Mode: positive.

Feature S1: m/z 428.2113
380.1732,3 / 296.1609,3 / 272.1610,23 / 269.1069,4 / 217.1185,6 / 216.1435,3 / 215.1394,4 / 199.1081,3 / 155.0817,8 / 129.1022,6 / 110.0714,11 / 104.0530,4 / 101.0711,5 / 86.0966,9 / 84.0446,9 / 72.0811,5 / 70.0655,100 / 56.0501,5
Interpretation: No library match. Formula: undetermined. Low-mass fragments fit 155.0817 C7H11N2O2+, 129.1022 C6H13N2O+, 110.0714 C5H8N3+, 101.0711 C4H9N2O+, 86.0966 C5H12N+, 84.0446 C4H6NO+, 72.0811 C4H10N+, 70.0655 C4H8N+. Commonly read as 70.0655 (proline immonium), though other structures fit. Observed at 249 s.

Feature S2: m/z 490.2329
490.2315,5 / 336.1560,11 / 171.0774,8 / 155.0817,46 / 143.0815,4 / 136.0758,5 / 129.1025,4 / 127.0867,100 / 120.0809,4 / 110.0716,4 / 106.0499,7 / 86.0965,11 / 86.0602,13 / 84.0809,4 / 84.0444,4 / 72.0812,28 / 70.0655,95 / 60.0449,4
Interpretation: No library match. Formula: undetermined. Low-mass fragments fit 155.0817 C7H11N2O2+, 127.0867 C6H11N2O+, 106.0499 C3H8NO3+, 86.0965 C5H12N+, 86.0602 C4H8NO+, 72.0812 C4H10N+, 70.0655 C4H8N+. Commonly read as 70.0655 (proline immonium), though other structures fit. Observed at 256 s.

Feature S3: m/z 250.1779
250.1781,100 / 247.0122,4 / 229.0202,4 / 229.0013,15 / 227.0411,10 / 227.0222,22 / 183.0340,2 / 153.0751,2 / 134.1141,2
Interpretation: Composition C13H25NNaO2+; not identified further. Another ion of the same compound would help confirm this. Observed at 589 s.

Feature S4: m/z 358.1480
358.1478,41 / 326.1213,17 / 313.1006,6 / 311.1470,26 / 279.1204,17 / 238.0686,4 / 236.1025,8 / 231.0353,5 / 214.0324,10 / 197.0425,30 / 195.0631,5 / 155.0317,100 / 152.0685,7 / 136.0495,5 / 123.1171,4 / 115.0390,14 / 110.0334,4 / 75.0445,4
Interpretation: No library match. Formula: undetermined. Mass differences fit CH4O to 326.1213. Low-mass fragments fit 115.0390 C5H7O3+. Observed at 600 s.

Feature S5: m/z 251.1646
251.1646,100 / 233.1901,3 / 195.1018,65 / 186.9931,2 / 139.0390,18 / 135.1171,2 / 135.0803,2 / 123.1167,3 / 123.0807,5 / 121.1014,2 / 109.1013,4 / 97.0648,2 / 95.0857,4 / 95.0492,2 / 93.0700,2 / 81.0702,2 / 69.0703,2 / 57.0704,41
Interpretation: Tentatively 3,5-Di-Tert-Butyl-4-Hydroxybenzoic Acid, CC(C)(C)c1cc(C(=O)O)cc(C(C)(C)C)c1O (C15H22O3, [M+H]+). Class: Benzene and substituted derivatives. Observed at 678 s.
Possible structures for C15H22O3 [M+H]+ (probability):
- 3,5-Di-Tert-Butyl-4-Hydroxybenzoic Acid, CC(C)(C)c1cc(C(=O)O)cc(C(C)(C)C)c1O: 0.69
- other: 0.31
Peak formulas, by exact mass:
- 251.1646 C15H23O3+ (precursor)
- 195.1018 C11H15O3+ loss of C4H8
- 139.0390 C7H7O3+
- 123.0807 C8H11O+
- 109.1013 C8H13+
- 95.0857 C7H11+
- 57.0704 C4H9+

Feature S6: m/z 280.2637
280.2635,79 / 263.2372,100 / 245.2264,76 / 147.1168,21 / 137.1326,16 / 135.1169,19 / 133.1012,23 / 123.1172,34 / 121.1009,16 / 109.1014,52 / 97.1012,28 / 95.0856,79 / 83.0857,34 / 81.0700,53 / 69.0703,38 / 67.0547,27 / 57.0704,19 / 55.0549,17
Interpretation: A weak lead: FA 18:2 amide, C18H33NO, [M+H]+. Observed at 743 s.
Peak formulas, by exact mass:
- 280.2635 C18H34NO+ (precursor)
- 263.2372 C18H31O+ loss of NH3
- 245.2264 C18H29+ loss of H2O + NH3
- 147.1168 C11H15+
- 137.1326 C10H17+
- 135.1169 C10H15+
- 133.1012 C10H13+
- 123.1172 C9H15+
- 121.1009 C9H13+
- 109.1014 C8H13+
- 97.1012 C7H13+
- 95.0856 C7H11+
- 83.0857 C6H11+
- 81.0700 C6H9+
- 69.0703 C5H9+
- 67.0547 C5H7+
- 57.0704 C4H9+
- 55.0549 C4H7+

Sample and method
Source: Bacteroides thetaiotaomicron
Mass spectrometer: Q Exactive
Preparation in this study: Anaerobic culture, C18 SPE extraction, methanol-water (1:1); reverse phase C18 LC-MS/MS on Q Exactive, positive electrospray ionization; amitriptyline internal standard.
Treatment: no food extract (control)
Strain: VPI-5482
Medium: PSB
Extract: C18 SPE, methanol-water (1:1)
Time: 0 h
Method: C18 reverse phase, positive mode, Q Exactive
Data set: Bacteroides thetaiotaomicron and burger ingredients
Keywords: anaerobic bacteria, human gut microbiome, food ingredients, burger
